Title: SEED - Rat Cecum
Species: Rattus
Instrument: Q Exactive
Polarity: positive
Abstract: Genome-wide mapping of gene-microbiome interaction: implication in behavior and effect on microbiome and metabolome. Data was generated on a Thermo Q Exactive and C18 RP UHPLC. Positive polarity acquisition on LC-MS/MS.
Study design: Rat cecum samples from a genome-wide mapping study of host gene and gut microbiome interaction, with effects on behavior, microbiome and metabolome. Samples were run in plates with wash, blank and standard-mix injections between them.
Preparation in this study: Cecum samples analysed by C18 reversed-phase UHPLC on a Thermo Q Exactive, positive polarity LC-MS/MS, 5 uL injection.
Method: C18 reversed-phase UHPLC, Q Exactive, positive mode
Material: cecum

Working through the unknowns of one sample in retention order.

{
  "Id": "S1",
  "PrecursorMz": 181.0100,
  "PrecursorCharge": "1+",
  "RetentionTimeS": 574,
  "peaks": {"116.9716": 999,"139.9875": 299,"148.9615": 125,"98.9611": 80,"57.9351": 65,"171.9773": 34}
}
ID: Reads as inorganic or metal-containing ion.

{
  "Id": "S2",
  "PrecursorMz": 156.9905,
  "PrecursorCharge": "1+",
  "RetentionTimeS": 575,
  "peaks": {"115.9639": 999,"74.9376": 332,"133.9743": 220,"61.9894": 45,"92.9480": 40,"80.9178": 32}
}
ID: Reads as inorganic or metal-containing ion.

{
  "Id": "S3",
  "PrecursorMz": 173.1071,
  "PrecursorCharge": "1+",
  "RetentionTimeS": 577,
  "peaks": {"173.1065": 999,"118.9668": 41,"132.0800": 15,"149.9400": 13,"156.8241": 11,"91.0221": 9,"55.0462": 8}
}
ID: Best ion formula, uncertain: C11H13N2+. This scan alone may not settle the call.

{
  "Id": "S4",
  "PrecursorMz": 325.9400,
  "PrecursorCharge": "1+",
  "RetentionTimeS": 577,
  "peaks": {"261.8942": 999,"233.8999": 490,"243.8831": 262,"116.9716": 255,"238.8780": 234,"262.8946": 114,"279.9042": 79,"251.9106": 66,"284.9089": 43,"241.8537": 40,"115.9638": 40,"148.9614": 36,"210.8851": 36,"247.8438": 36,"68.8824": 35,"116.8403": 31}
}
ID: Reads as inorganic or metal-containing ion.

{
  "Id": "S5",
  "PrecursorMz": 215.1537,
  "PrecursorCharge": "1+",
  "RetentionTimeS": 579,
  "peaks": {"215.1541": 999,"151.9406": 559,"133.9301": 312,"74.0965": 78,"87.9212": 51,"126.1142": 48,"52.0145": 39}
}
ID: Best ion formula, uncertain: C14H19N2+. This ion alone may not settle the call.

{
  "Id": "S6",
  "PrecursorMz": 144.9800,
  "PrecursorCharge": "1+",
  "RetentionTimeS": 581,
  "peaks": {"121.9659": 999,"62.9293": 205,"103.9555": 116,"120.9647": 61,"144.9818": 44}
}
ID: Reads as inorganic or metal-containing ion. This scan alone may not settle the call.

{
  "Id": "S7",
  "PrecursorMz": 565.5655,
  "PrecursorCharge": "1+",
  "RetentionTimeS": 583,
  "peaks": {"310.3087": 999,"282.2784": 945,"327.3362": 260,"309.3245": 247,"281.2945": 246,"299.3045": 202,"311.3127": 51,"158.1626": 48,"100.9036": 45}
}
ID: Likely N-[2-(hexadecanoylamino)ethyl]octadecanamide, CCCCCCCCCCCCCCCCCC(=O)NCCNC(=O)CCCCCCCCCCCCCCC or a close isomer (C36H72N2O2, [M+H]+). Class: Fatty Acyls.
Chance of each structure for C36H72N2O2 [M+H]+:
- 73% N-[2-(hexadecanoylamino)ethyl]octadecanamide, CCCCCCCCCCCCCCCCCC(=O)NCCNC(=O)CCCCCCCCCCCCCCC
- 27% not listed
Peak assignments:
- 281.2945 = C18H37N2+
- 282.2784 = C18H36NO+
- 299.3045 = C18H39N2O+
- 310.3087 = C20H40NO+
- 327.3362 = C20H43N2O+

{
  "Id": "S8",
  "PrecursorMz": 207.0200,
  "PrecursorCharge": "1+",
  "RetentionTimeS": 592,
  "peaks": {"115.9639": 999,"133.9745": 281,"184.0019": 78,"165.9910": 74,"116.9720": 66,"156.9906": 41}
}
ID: Reads as inorganic or metal-containing ion. This scan alone may not settle the call.

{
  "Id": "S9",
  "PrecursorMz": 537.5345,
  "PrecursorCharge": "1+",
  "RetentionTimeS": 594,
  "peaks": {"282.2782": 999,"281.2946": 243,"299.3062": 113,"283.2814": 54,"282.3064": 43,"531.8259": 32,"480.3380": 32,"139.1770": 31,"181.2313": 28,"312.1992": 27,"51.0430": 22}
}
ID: Tentatively N-[2-(hexadecanoylamino)ethyl]hexadecanamide, CCCCCCCCCCCCCCCC(=O)NCCNC(=O)CCCCCCCCCCCCCCC or a related isomer (C34H68N2O2, [M+H]+). Class: Fatty Acyls.
Chance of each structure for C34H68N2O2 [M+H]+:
- 67% N-[2-(hexadecanoylamino)ethyl]hexadecanamide, CCCCCCCCCCCCCCCC(=O)NCCNC(=O)CCCCCCCCCCCCCCC
- 33% not listed
Peak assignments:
- 281.2946 = C18H37N2+
- 282.2782 = C18H36NO+
- 299.3062 = C18H39N2O+

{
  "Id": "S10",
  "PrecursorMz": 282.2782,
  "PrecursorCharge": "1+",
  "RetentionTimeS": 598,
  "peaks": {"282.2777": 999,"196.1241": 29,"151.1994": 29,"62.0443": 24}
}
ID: Best ion formula, uncertain: C18H36NO+.

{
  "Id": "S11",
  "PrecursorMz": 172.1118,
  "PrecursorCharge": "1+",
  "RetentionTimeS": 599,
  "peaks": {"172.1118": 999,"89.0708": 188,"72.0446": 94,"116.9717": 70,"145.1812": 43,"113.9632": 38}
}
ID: No confident match or formula.

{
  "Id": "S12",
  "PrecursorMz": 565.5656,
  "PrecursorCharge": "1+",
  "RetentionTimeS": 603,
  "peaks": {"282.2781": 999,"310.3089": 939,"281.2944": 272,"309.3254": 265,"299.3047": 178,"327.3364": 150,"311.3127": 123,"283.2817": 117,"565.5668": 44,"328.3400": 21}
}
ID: Likely N-[2-(hexadecanoylamino)ethyl]octadecanamide, CCCCCCCCCCCCCCCCCC(=O)NCCNC(=O)CCCCCCCCCCCCCCC or a close isomer (C36H72N2O2, [M+H]+). Class: Fatty Acyls.
Chance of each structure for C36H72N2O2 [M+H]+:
- 73% N-[2-(hexadecanoylamino)ethyl]octadecanamide, CCCCCCCCCCCCCCCCCC(=O)NCCNC(=O)CCCCCCCCCCCCCCC
- 27% not listed
Peak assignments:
- 281.2944 = C18H37N2+
- 282.2781 = C18H36NO+
- 299.3047 = C18H39N2O+
- 309.3254 = C20H41N2+
- 310.3089 = C20H40NO+
- 327.3364 = C20H43N2O+
- 565.5668 = C36H73N2O2+ (precursor)

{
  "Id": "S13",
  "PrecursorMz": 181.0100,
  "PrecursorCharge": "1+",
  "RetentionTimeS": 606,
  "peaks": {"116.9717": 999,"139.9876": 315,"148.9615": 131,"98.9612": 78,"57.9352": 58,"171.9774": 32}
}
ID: Reads as inorganic or metal-containing ion.

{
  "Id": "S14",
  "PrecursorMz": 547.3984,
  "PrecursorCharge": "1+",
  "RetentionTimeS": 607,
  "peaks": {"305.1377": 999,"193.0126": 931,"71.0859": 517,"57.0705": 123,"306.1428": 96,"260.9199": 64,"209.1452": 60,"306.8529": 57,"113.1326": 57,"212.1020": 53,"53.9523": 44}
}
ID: Ion C33H55O6+, likely [M+H]+ of C33H54O6; structure open. Class: Benzene and substituted derivatives.
Chance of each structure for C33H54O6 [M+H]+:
- 30% Tris(2-ethylhexyl)trimellitate, CCCCC(CC)COC(=O)c1ccc(C(=O)OCC(CC)CCCC)c(C(=O)OCC(CC)CCCC)c1
- 12% tris(6-methylheptyl) benzene-1,2,4-tricarboxylate, CC(C)CCCCCOC(=O)c1ccc(C(=O)OCCCCCC(C)C)c(C(=O)OCCCCCC(C)C)c1
- 11% trioctyl benzene-1,2,4-tricarboxylate, CCCCCCCCOC(=O)c1ccc(C(=O)OCCCCCCCC)c(C(=O)OCCCCCCCC)c1
- 4% tris(2-ethylhexyl) benzene-1,2,3-tricarboxylate, CCCCC(CC)COC(=O)c1cccc(C(=O)OCC(CC)CCCC)c1C(=O)OCC(CC)CCCC
- 4% tris(6-methylheptyl) benzene-1,2,3-tricarboxylate, CC(C)CCCCCOC(=O)c1cccc(C(=O)OCCCCCC(C)C)c1C(=O)OCCCCCC(C)C
- 39% not listed
Peak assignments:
- 57.0705 = C4H9+
- 71.0859 = C5H11+
- 113.1326 = C8H17+
- 193.0126 = C9H5O5+
- 305.1377 = C17H21O5+

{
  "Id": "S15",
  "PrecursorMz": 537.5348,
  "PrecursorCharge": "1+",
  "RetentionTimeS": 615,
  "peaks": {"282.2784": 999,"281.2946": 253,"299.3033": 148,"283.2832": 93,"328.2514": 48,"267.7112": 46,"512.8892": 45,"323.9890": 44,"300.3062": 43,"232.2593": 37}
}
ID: Tentatively N-[2-(hexadecanoylamino)ethyl]hexadecanamide, CCCCCCCCCCCCCCCC(=O)NCCNC(=O)CCCCCCCCCCCCCCC or a related isomer (C34H68N2O2, [M+H]+). Class: Fatty Acyls. This scan alone may not settle the call.
Chance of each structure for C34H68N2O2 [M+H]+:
- 53% N-[2-(hexadecanoylamino)ethyl]hexadecanamide, CCCCCCCCCCCCCCCC(=O)NCCNC(=O)CCCCCCCCCCCCCCC
- 47% not listed
Peak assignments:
- 281.2946 = C18H37N2+
- 282.2784 = C18H36NO+
